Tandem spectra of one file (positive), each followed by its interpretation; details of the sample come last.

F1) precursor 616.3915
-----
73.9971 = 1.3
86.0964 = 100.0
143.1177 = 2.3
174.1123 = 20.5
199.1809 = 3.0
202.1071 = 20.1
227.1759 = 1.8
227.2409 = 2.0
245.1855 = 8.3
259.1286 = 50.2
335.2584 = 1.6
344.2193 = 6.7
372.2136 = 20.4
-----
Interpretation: No confident formula. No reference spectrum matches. Elutes at 503 s.

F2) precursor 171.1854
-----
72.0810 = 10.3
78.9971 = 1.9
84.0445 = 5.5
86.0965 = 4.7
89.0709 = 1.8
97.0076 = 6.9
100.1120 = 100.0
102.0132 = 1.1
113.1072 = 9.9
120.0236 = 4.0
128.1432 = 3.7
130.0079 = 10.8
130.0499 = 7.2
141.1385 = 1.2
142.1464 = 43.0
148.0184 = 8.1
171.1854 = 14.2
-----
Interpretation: Ion C10H23N2+, likely [M+H]+ of C10H22N2; structure open. Confidence 0.73. Elutes at 503 s.
Peaks:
72.0810 C4H10N+ loss of C6H13N
86.0965 C5H12N+ loss of C5H11N
100.1120 C6H14N+ loss of C4H9N
113.1072 C6H13N2+ loss of C4H10
171.1854 C10H23N2+ (precursor)

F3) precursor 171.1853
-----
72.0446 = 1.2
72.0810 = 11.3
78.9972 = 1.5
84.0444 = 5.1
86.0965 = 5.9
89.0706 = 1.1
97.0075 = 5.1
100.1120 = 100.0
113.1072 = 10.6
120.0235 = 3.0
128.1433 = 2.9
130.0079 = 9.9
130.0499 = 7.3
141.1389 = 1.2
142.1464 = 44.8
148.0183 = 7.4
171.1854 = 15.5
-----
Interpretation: Ion C10H23N2+, likely [M+H]+ of C10H22N2; structure open. Confidence 0.73. Elutes at 509 s.
Peaks:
72.0810 C4H10N+ loss of C6H13N
86.0965 C5H12N+ loss of C5H11N
100.1120 C6H14N+ loss of C4H9N
113.1072 C6H13N2+ loss of C4H10
171.1854 C10H23N2+ (precursor)

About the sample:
Source: Paenibacillus alvei
Mass spectrometer: Q Exactive
Study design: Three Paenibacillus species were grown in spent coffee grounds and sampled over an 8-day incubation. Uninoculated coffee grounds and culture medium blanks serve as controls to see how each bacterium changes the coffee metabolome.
Extract: methanol-water 1:1
Treatment: inoculated with Paenibacillus
Time: 8 days
Material: spent coffee grounds
Method: C18 positive mode Q Exactive
Title: Paenibacillus in spent coffee grounds
Tags: Paenibacillus, Coffee, Food
Repository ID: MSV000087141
